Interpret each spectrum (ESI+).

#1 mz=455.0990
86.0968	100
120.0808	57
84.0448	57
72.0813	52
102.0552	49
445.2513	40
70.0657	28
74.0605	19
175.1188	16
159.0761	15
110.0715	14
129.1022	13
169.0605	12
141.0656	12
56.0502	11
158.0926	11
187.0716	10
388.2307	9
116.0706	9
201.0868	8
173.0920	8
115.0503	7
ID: Low-mass fragments fit 120.0808 C8H10N+, 116.0706 C5H10NO2+, 102.0552 C4H8NO2+, 86.0968 C5H12N+, 84.0448 C4H6NO+, 74.0605 C3H8NO+, 72.0813 C4H10N+, 70.0657 C4H8N+, 56.0502 C3H6N+. No formula scored well. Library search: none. tR 3.3 min.

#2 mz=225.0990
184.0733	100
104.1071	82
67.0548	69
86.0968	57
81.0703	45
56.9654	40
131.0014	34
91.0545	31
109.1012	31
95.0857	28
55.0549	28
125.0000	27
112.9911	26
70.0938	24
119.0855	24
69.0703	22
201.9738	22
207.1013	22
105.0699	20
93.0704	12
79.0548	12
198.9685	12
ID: Low-mass fragments fit 104.1071 C5H14NO+, 95.0857 C7H11+, 93.0704 C7H9+, 91.0545 C7H7+, 86.0968 C5H12N+, 81.0703 C6H9+, 79.0548 C6H7+, 69.0703 C5H9+, 67.0548 C5H7+, 55.0549 C4H7+. No formula scored well. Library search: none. tR 3.3 min.

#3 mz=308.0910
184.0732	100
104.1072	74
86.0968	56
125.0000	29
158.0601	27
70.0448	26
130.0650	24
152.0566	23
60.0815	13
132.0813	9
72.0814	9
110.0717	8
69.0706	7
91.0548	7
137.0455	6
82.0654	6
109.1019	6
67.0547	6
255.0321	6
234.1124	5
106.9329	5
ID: Low-mass fragments fit 132.0813 C9H10N+, 109.1019 C8H13+, 104.1072 C5H14NO+, 91.0548 C7H7+, 86.0968 C5H12N+, 82.0654 C5H8N+, 72.0814 C4H10N+, 69.0706 C5H9+, 67.0547 C5H7+, 60.0815 C3H10N+. Tentative formulas, best first: C10H18N3O6S+ 0.16. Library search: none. tR 3.3 min.

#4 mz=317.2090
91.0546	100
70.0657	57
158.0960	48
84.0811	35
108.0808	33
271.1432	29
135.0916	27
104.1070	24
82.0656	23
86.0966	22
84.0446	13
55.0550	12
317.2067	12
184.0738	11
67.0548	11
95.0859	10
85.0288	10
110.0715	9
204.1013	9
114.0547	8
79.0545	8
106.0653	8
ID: Low-mass fragments fit 108.0808 C7H10N+, 106.0653 C7H8N+, 104.1070 C5H14NO+, 95.0859 C7H11+, 91.0546 C7H7+, 86.0966 C5H12N+, 85.0288 C4H5O2+, 84.0811 C5H10N+, 84.0446 C4H6NO+, 82.0656 C5H8N+, 79.0545 C6H7+, 70.0657 C4H8N+, 67.0548 C5H7+, 55.0550 C4H7+. No formula scored well. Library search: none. tR 3.3 min.

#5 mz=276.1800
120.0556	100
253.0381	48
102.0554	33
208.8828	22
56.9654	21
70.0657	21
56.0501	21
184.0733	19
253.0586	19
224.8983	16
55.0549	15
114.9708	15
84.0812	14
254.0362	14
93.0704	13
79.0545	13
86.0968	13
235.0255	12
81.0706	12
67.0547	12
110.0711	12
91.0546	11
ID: Low-mass fragments fit 102.0554 C4H8NO2+, 93.0704 C7H9+, 91.0546 C7H7+, 86.0968 C5H12N+, 84.0812 C5H10N+, 81.0706 C6H9+, 79.0545 C6H7+, 70.0657 C4H8N+, 67.0547 C5H7+, 56.0501 C3H6N+, 55.0549 C4H7+. No formula scored well. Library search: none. tR 3.3 min.

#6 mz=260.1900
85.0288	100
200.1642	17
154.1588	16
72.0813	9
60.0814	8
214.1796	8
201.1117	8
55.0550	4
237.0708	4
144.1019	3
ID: Low-mass fragments fit 154.1588 C10H20N+, 72.0813 C4H10N+, 60.0814 C3H10N+. No formula scored well. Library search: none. tR 3.3 min.

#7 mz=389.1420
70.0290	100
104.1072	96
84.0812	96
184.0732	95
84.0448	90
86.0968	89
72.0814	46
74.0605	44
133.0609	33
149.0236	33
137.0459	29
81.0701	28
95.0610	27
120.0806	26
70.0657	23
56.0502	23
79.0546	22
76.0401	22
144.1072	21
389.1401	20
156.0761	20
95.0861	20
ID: Low-mass fragments fit 104.1072 C5H14NO+, 95.0861 C7H11+, 95.0610 C5H7N2+, 86.0968 C5H12N+, 84.0812 C5H10N+, 84.0448 C4H6NO+, 81.0701 C6H9+, 79.0546 C6H7+, 76.0401 C2H6NO2+, 74.0605 C3H8NO+, 72.0814 C4H10N+, 70.0657 C4H8N+, 70.0290 C3H4NO+, 56.0502 C3H6N+. No formula scored well. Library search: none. tR 3.3 min.

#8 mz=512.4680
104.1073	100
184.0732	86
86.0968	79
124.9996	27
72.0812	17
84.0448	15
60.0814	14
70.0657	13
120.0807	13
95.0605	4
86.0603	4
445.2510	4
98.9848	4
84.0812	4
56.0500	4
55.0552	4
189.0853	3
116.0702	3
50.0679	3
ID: Low-mass fragments fit 104.1073 C5H14NO+, 86.0968 C5H12N+, 84.0448 C4H6NO+, 72.0812 C4H10N+, 70.0657 C4H8N+, 60.0814 C3H10N+. No formula scored well. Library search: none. tR 3.3 min.

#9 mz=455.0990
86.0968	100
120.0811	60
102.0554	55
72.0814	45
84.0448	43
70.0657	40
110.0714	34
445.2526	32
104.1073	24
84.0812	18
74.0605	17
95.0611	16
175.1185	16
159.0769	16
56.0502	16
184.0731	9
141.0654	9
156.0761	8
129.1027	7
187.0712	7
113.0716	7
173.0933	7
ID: Low-mass fragments fit 120.0811 C8H10N+, 113.0716 C5H9N2O+, 104.1073 C5H14NO+, 102.0554 C4H8NO2+, 95.0611 C5H7N2+, 86.0968 C5H12N+, 84.0812 C5H10N+, 84.0448 C4H6NO+, 74.0605 C3H8NO+, 72.0814 C4H10N+, 70.0657 C4H8N+, 56.0502 C3H6N+. No formula scored well. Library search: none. tR 3.3 min.

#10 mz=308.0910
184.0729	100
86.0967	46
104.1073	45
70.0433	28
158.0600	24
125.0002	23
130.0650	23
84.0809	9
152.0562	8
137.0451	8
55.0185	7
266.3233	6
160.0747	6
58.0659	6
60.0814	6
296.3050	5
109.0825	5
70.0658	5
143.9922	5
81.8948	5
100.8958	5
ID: Low-mass fragments fit 104.1073 C5H14NO+, 86.0967 C5H12N+, 84.0809 C5H10N+, 70.0658 C4H8N+, 60.0814 C3H10N+, 58.0659 C3H8N+, 55.0185 C3H3O+. Tentative formulas, best first: C10H18N3O6S+ 0.10. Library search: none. tR 3.3 min.

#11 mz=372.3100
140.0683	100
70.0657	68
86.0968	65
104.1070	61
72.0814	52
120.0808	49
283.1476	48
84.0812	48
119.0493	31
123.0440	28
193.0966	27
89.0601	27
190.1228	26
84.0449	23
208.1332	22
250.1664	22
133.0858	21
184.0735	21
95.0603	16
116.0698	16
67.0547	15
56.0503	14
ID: Low-mass fragments fit 116.0698 C5H10NO2+, 104.1070 C5H14NO+, 89.0601 C4H9O2+, 86.0968 C5H12N+, 84.0812 C5H10N+, 84.0449 C4H6NO+, 72.0814 C4H10N+, 70.0657 C4H8N+, 67.0547 C5H7+, 56.0503 C3H6N+. No formula scored well. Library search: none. tR 3.3 min.

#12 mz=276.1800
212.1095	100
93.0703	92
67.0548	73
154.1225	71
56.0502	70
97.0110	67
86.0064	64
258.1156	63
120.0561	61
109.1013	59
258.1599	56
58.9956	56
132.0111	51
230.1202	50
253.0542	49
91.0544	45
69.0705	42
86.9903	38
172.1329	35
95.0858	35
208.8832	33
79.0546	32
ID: Ion formula C13H26NO5+; adduct and structure open. A better scan would help confirm this. tR 3.3 min.

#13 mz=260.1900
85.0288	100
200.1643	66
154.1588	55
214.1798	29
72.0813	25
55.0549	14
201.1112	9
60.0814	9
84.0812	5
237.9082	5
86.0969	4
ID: Low-mass fragments fit 154.1588 C10H20N+, 84.0812 C5H10N+, 72.0813 C4H10N+, 60.0814 C3H10N+, 55.0549 C4H7+. No formula scored well. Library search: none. tR 3.3 min.

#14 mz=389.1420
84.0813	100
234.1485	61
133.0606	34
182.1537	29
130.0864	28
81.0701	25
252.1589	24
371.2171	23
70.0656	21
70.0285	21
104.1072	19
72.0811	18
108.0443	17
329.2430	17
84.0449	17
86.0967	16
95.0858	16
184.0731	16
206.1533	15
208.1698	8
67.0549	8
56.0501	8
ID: Low-mass fragments fit 104.1072 C5H14NO+, 95.0858 C7H11+, 86.0967 C5H12N+, 84.0813 C5H10N+, 84.0449 C4H6NO+, 81.0701 C6H9+, 72.0811 C4H10N+, 70.0656 C4H8N+, 70.0285 C3H4NO+, 67.0549 C5H7+, 56.0501 C3H6N+. No formula scored well. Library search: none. tR 3.3 min.

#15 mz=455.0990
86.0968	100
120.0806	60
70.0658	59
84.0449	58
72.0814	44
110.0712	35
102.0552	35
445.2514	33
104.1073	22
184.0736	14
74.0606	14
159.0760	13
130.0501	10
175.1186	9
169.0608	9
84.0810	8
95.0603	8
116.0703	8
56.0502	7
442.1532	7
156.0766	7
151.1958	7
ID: Low-mass fragments fit 130.0501 C5H8NO3+, 116.0703 C5H10NO2+, 104.1073 C5H14NO+, 102.0552 C4H8NO2+, 86.0968 C5H12N+, 84.0810 C5H10N+, 84.0449 C4H6NO+, 74.0606 C3H8NO+, 72.0814 C4H10N+, 70.0658 C4H8N+, 56.0502 C3H6N+. No formula scored well. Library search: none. tR 3.3 min.

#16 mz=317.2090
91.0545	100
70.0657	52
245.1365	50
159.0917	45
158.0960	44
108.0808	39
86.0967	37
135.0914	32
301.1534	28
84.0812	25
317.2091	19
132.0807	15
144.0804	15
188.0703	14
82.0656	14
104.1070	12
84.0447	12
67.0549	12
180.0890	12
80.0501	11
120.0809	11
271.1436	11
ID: Low-mass fragments fit 108.0808 C7H10N+, 104.1070 C5H14NO+, 91.0545 C7H7+, 86.0967 C5H12N+, 84.0812 C5H10N+, 84.0447 C4H6NO+, 82.0656 C5H8N+, 80.0501 C5H6N+, 70.0657 C4H8N+, 67.0549 C5H7+. No formula scored well. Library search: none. tR 3.3 min.

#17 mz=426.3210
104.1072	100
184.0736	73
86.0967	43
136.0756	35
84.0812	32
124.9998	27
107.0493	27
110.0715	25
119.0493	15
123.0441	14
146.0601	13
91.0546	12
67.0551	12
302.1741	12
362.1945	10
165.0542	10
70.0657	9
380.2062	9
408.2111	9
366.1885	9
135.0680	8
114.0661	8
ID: Low-mass fragments fit 104.1072 C5H14NO+, 91.0546 C7H7+, 86.0967 C5H12N+, 84.0812 C5H10N+, 70.0657 C4H8N+, 67.0551 C5H7+. No formula scored well. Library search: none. tR 3.3 min.

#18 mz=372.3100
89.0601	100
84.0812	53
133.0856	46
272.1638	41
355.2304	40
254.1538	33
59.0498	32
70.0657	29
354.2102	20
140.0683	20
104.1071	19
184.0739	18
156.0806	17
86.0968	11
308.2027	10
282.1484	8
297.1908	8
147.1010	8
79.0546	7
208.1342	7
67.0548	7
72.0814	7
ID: Low-mass fragments fit 104.1071 C5H14NO+, 89.0601 C4H9O2+, 86.0968 C5H12N+, 84.0812 C5H10N+, 79.0546 C6H7+, 72.0814 C4H10N+, 70.0657 C4H8N+, 67.0548 C5H7+, 59.0498 C3H7O+. No formula scored well. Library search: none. tR 3.3 min.

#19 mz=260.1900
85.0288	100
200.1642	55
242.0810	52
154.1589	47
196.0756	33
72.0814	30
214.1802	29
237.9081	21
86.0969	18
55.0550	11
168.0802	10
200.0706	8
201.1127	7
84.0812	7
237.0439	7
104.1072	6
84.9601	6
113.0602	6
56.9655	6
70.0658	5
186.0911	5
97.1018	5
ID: Low-mass fragments fit 154.1589 C10H20N+, 97.1018 C7H13+, 86.0969 C5H12N+, 84.0812 C5H10N+, 72.0814 C4H10N+, 70.0658 C4H8N+, 55.0550 C4H7+. No formula scored well. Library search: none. tR 3.3 min.

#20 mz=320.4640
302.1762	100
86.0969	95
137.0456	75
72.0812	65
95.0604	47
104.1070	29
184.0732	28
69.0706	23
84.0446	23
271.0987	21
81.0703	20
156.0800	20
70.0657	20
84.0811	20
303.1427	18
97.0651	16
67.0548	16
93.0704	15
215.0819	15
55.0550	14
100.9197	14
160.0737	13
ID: Low-mass fragments fit 104.1070 C5H14NO+, 95.0604 C5H7N2+, 93.0704 C7H9+, 86.0969 C5H12N+, 84.0811 C5H10N+, 84.0446 C4H6NO+, 81.0703 C6H9+, 72.0812 C4H10N+, 70.0657 C4H8N+, 69.0706 C5H9+, 67.0548 C5H7+, 55.0550 C4H7+. No formula scored well. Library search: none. tR 3.3 min.

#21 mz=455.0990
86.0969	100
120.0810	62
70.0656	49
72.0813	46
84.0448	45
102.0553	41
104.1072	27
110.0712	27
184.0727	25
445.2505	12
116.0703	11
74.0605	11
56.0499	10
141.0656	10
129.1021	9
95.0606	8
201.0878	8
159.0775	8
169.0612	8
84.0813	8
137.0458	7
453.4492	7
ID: Low-mass fragments fit 120.0810 C8H10N+, 116.0703 C5H10NO2+, 104.1072 C5H14NO+, 102.0553 C4H8NO2+, 95.0606 C5H7N2+, 86.0969 C5H12N+, 84.0813 C5H10N+, 84.0448 C4H6NO+, 74.0605 C3H8NO+, 72.0813 C4H10N+, 70.0656 C4H8N+, 56.0499 C3H6N+. No formula scored well. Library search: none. tR 3.3 min.

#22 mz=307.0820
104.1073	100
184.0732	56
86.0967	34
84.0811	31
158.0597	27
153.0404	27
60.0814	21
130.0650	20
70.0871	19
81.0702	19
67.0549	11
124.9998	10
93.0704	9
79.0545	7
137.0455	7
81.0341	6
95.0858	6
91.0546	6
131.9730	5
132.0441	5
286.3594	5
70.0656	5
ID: Low-mass fragments fit 104.1073 C5H14NO+, 95.0858 C7H11+, 93.0704 C7H9+, 91.0546 C7H7+, 86.0967 C5H12N+, 84.0811 C5H10N+, 81.0702 C6H9+, 79.0545 C6H7+, 67.0549 C5H7+, 60.0814 C3H10N+. No formula scored well. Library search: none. tR 3.3 min.

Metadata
Source: Papio
Acquired on: Q Exactive
Preparation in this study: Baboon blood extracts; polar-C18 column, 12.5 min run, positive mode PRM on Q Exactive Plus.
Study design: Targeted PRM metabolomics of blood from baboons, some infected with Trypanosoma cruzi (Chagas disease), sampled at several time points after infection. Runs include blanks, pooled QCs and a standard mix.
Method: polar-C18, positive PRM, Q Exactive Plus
Material: blood
Title: Massive UTEP BB Pos PRM 04192019
Accession: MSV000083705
